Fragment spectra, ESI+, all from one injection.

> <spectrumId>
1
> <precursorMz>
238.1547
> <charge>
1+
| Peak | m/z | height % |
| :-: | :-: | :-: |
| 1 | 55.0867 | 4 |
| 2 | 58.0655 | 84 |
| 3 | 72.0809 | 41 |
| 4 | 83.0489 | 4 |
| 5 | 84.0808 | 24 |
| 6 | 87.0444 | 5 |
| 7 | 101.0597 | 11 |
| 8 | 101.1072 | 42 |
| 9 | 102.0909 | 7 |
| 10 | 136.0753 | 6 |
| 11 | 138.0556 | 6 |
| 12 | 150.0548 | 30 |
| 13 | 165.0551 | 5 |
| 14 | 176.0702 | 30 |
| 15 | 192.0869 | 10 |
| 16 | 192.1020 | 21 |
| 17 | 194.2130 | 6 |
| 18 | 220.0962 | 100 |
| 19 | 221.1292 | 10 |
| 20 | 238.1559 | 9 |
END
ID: Composition C12H20N3O2+; not identified further. Observed at 0.4 min.
Peaks:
  58.0655: C3H8N+ (loss of C9H12N2O2)
  72.0809: C4H10N+ (loss of C8H10N2O2)
  83.0489: C5H7O+ (loss of C7H13N3O)
  84.0808: C5H10N+ (loss of C7H10N2O2)
  87.0444: C4H7O2+ (loss of C8H13N3)
  101.0597: C5H9O2+ (loss of C7H11N3)
  101.1072: C5H13N2+ (loss of C7H7NO2)
  102.0909: C5H12NO+ (loss of C7H8N2O)
  136.0753: C8H10NO+ (loss of C4H10N2O)
  138.0556: C7H8NO2+ (loss of C5H12N2)
  150.0548: C8H8NO2+ (loss of C4H12N2)
  192.1020: C11H14NO2+ (loss of CH6N2)
  221.1292: C12H17N2O2+ (loss of NH3)
  238.1559: C12H20N3O2+ (precursor)

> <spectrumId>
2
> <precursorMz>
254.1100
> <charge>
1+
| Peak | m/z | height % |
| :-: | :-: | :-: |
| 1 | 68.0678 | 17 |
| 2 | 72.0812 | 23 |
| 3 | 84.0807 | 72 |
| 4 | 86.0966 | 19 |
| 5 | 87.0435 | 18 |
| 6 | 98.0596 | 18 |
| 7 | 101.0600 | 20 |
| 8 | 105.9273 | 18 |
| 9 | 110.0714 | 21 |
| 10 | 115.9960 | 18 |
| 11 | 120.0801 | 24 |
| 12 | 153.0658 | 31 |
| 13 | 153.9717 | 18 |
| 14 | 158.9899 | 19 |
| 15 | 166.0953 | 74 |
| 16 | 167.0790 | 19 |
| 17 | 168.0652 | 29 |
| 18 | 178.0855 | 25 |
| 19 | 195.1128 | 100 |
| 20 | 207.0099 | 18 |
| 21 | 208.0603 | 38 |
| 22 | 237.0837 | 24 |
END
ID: Mass differences fit NH3 to 237.0837. Fragments with one fitting formula: 110.0714 C5H8N3+, 101.0600 C5H9O2+, 98.0596 C5H8NO+, 87.0435 C4H7O2+, 86.0966 C5H12N+, 84.0807 C5H10N+, 72.0812 C4H10N+. Commonly read as 110.0714 (histidine immonium), 86.0966 (leucine or isoleucine immonium), 84.0807 (lysine or pipecolate immonium), though other structures fit. Observed at 0.4 min.

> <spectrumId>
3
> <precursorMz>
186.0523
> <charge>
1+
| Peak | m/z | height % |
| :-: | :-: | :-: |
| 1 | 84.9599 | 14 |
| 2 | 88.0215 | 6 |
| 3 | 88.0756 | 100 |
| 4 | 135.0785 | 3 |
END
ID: Likely formula C4H12NO5P ([M+H]+, ion C4H13NO5P+). Likely class: Organic phosphoric acids and derivatives. Observed at 3.3 min.
Peaks:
  88.0756: C4H10NO+ (loss of H3PO4)
Ranked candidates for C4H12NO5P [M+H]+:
  0.21 2-(2-hydroxyethylamino)ethyl dihydrogen phosphate, O=P(O)(O)OCCNCCO
  0.79 something else

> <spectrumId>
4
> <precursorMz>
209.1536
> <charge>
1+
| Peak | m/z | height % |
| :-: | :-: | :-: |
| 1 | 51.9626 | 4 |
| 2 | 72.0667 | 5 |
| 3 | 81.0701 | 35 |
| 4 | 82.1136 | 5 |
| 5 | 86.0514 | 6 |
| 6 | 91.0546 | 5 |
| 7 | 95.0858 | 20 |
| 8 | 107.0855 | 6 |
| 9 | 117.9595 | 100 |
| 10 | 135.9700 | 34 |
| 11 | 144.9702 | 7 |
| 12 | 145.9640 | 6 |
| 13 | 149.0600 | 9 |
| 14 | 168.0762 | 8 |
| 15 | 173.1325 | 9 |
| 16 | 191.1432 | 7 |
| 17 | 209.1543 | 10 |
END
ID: Best ion formula, uncertain: C13H21O2+. Some main peaks are unassigned, so the spectrum may be mixed. Observed at 8.2 min.

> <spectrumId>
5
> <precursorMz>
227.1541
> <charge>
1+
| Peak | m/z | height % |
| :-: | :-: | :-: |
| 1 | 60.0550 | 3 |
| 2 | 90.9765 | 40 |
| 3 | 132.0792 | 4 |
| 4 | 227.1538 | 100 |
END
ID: Best ion formula, uncertain: C15H19N2+. Observed at 8.7 min.

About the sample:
Species: Rattus
Instrument: Q Exactive
Preparation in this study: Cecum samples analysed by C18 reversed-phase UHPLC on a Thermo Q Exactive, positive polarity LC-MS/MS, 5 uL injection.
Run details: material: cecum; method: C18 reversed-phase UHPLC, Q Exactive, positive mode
Project: SEED - Rat Cecum
Accession: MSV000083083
